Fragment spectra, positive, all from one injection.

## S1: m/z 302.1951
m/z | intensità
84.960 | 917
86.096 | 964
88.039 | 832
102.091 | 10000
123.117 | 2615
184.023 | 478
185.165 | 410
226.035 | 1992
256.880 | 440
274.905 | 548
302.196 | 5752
[M+H]+ of C15H27NO5; best candidate, uncertain: CC1(C)CC(OC(=O)CCC(=O)O)CC(C)(C)N1CCO. Estimated probability 0.61. RT 43 s.
Structure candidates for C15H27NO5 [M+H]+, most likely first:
61% CC1(C)CC(OC(=O)CCC(=O)O)CC(C)(C)N1CCO
5% CC1(C)CC(O)CC(C)(C)N1CCOC(=O)CCC(=O)O
4% CCON1C(C)(C)CC(OC(=O)CCC(=O)O)CC1(C)C
3% CC(O)N1C(C)(C)CC(OC(=O)CCC(=O)O)CC1(C)C
27% other
Peaks:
86.096: C5H12N+
88.039: C3H6NO2+
102.091: C5H12NO+
123.117: C9H15+
302.196: C15H28NO5+ (precursor)

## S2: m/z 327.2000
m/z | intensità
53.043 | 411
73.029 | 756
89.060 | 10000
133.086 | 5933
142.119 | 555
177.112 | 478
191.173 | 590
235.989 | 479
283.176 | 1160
Likely heptaethylene glycol, OCCOCCOCCOCCOCCOCCOCCO (C14H30O8, [M+H]+). Estimated probability 0.73. RT 56 s.
Structure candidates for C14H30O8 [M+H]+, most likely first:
73% heptaethylene glycol, OCCOCCOCCOCCOCCOCCOCCO
27% other
Peaks:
73.029: C3H5O2+
89.060: C4H9O2+
133.086: C6H13O3+
177.112: C8H17O4+
283.176: C12H27O7+ (C2H4O lost)

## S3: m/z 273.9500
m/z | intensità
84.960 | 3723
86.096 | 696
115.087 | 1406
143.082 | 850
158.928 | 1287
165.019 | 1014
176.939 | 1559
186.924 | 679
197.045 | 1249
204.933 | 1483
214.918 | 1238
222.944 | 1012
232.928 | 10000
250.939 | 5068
Reads as inorganic or metal-containing ion. Estimated probability 0.80. RT 54 s.

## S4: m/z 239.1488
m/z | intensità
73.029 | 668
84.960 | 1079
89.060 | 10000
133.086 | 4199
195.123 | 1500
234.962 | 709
Likely pentaethylene glycol, OCCOCCOCCOCCOCCO or a close isomer (C10H22O6, [M+H]+). Estimated probability 0.83. RT 46 s.
Structure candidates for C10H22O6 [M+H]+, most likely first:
44% pentaethylene glycol, OCCOCCOCCOCCOCCO
56% other
Peaks:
73.029: C3H5O2+
89.060: C4H9O2+
133.086: C6H13O3+
195.123: C8H19O5+ (C2H4O lost)

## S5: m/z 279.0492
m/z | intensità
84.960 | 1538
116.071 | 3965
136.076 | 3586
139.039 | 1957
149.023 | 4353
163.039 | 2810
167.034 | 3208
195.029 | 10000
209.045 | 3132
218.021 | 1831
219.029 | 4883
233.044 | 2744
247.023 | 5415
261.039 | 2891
Likely formula C13H10O7 ([M+H]+, ion C13H11O7+). Estimated probability 0.87. RT 38 s.
Peaks:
139.039: C7H7O3+
149.023: C8H5O3+
163.039: C9H7O3+
167.034: C8H7O4+
195.029: C9H7O5+ (C4H4O2 lost)
209.045: C10H9O5+ (C3H2O2 lost)
218.021: C11H6O5+•
219.029: C11H7O5+ (C2H4O2 lost)
233.044: C12H9O5+ (CH2O2 lost)
247.023: C12H7O6+ (CH4O lost)
261.039: C13H9O6+ (H2O lost)

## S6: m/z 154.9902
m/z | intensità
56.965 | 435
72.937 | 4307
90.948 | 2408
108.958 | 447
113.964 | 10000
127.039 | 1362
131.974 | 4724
Reads as inorganic or metal-containing ion. Estimated probability 0.80. RT 42 s.

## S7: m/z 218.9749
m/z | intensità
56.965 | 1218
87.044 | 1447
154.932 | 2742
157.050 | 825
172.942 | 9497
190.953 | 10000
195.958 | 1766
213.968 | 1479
Reads as inorganic or metal-containing ion. Estimated probability 0.80. RT 48 s.

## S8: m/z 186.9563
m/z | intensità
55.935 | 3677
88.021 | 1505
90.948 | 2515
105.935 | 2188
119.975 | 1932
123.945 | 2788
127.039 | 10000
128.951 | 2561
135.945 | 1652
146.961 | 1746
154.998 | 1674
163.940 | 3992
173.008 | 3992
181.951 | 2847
Reads as inorganic or metal-containing ion. Estimated probability 0.80. RT 53 s.

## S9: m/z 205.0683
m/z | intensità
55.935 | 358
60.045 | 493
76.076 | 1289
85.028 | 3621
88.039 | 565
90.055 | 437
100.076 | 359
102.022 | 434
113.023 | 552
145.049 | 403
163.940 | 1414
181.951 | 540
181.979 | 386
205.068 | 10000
Ion formula probably C6H14NaO6+. This scan alone may not settle the call. RT 37 s.

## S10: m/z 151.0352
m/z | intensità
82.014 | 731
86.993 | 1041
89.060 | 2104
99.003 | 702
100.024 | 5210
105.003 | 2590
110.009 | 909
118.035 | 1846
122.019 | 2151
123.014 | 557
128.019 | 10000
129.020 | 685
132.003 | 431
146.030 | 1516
Probably not a sample metabolite as such: magnesium adduct ion, MgC5H7N2O2+. Estimated probability 0.69. RT 40 s.

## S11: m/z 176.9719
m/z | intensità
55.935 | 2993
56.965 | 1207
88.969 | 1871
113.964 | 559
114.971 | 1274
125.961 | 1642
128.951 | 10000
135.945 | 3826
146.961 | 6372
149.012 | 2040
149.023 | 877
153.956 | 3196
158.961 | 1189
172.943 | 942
Reads as inorganic or metal-containing ion. Estimated probability 0.80. RT 58 s.

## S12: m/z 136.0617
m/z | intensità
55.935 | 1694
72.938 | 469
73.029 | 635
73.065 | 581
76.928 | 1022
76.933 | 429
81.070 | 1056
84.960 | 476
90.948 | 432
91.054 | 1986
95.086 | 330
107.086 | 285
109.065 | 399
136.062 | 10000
Ion formula C5H6N5+; adduct and structure open. This scan alone may not settle the call. RT 10 s.

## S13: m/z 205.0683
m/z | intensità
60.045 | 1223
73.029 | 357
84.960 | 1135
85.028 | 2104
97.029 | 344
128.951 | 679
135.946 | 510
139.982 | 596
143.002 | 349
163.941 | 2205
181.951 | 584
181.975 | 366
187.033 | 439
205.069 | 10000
Ion formula probably C6H14NaO6+. RT 48 s.

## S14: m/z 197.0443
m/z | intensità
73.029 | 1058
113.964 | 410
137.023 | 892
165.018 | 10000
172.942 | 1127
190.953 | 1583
Likely formula C9H8O5 ([M+H]+, ion C9H9O5+). Estimated probability 0.71. RT 51 s.
Peaks:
73.029: C3H5O2+
137.023: C7H5O3+ (C2H4O2 lost)
165.018: C8H5O4+ (CH4O lost)

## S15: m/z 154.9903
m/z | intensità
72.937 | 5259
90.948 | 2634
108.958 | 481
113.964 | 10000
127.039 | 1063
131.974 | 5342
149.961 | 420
Reads as inorganic or metal-containing ion. Estimated probability 0.80. RT 53 s.

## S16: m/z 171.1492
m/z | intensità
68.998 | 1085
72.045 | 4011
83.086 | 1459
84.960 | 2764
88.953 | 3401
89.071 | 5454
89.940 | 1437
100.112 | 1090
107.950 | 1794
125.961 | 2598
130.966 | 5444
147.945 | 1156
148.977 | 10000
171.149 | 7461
Ion formula probably C9H19N2O+. Some main peaks are unassigned, so the spectrum may be mixed. RT 53 s.

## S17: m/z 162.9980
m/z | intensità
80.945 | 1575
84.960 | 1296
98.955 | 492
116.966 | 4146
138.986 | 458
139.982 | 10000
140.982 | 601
Reads as inorganic or metal-containing ion. Estimated probability 0.80. RT 60 s.

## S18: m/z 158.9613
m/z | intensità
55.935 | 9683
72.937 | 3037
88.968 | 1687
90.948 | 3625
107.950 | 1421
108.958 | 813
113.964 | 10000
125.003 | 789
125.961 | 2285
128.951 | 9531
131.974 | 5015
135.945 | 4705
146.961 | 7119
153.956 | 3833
Reads as inorganic or metal-containing ion. Estimated probability 0.80. RT 41 s.

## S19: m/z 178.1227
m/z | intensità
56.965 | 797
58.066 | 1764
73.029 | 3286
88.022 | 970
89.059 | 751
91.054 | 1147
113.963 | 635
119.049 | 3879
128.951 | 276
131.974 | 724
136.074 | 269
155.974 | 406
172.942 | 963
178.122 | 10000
Ion formula C11H16NO+; adduct and structure open. RT 58 s.

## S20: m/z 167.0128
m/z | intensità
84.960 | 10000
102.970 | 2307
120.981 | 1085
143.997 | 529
Reads as inorganic or metal-containing ion. Estimated probability 0.80. RT 45 s.

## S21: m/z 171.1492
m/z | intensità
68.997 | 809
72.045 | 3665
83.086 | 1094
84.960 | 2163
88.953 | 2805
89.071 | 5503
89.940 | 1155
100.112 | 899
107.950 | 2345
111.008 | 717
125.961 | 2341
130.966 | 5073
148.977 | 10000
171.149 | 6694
Ion formula probably C9H19N2O+. Some main peaks are unassigned, so the spectrum may be mixed. RT 42 s.

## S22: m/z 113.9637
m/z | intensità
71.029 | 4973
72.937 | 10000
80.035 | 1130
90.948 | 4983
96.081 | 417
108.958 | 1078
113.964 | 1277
Probably not a sample metabolite as such: iron adduct ion, FeC2H4NO+. Estimated probability 0.97. RT 38 s.

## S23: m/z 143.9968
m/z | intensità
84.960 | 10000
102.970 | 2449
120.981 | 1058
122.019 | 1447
Reads as inorganic or metal-containing ion. Estimated probability 0.80. RT 45 s.

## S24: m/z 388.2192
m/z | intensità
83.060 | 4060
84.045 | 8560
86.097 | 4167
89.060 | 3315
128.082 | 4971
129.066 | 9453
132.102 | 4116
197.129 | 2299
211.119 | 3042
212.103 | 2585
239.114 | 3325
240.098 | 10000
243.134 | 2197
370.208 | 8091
Tentatively Gln-Gln-Ile, CCC(C)C(NC(=O)C(CCC(N)=O)NC(=O)C(N)CCC(N)=O)C(=O)O or a related isomer (C16H29N5O6, [M+H]+). Estimated probability 0.51. RT 44 s.
Structure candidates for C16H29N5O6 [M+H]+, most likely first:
28% Gln-Gln-Leu, CC(C)CC(NC(=O)C(CCC(N)=O)NC(=O)C(N)CCC(N)=O)C(=O)O
15% Gln-Gln-Ile, CCC(C)C(NC(=O)C(CCC(N)=O)NC(=O)C(N)CCC(N)=O)C(=O)O
57% other
Peaks:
83.060: C4H7N2+
84.045: C4H6NO+
86.097: C5H12N+
89.060: C4H9O2+
128.082: C5H10N3O+
129.066: C5H9N2O2+
132.102: C6H14NO2+
197.129: C10H17N2O2+
211.119: C9H15N4O2+
212.103: C9H14N3O3+
239.114: C10H15N4O3+
240.098: C10H14N3O4+
243.134: C11H19N2O4+
370.208: C16H28N5O5+ (H2O lost)

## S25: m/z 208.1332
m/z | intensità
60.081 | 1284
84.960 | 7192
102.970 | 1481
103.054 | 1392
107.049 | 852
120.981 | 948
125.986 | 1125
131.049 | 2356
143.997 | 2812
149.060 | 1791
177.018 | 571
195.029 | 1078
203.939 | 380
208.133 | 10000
Ion formula C12H18NO2+; adduct and structure open. RT 42 s.

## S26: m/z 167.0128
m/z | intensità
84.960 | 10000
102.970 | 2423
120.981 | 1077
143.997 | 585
Reads as inorganic or metal-containing ion. Estimated probability 0.80. RT 55 s.

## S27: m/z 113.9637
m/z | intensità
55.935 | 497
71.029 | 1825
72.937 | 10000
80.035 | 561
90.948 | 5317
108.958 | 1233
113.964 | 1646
Probably not a sample metabolite as such: iron adduct ion, FeC2H4NO+. Estimated probability 0.97. RT 49 s.

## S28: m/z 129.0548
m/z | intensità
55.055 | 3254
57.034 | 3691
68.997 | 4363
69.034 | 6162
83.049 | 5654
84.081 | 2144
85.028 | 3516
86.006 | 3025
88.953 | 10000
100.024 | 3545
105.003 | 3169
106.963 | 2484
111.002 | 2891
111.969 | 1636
Neutral losses: CH2O2 to 83.049, C2H4O2 to 69.034, C2H2O3 to 55.055. Fragments with one fitting formula: 85.028 C4H5O2+, 83.049 C5H7O+, 69.034 C4H5O+, 57.034 C3H5O+, 55.055 C4H7+. RT 46 s.

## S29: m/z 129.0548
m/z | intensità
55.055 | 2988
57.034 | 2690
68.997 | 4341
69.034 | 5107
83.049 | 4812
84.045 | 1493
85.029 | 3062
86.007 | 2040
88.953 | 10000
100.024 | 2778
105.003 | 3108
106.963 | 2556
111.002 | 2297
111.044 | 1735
Neutral losses: H2O to 111.044, CH2O2 to 83.049, C2H4O2 to 69.034, C2H2O3 to 55.055. Fragments with one fitting formula: 85.029 C4H5O2+, 84.045 C4H6NO+, 83.049 C5H7O+, 69.034 C4H5O+, 57.034 C3H5O+, 55.055 C4H7+. RT 58 s.

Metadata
Source given for the study: environmental samples
Instrument: Q Exactive
Preparation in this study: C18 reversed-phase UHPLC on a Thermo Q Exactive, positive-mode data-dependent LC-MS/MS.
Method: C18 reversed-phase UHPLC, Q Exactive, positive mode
Study: EMP 500 Metabolomics
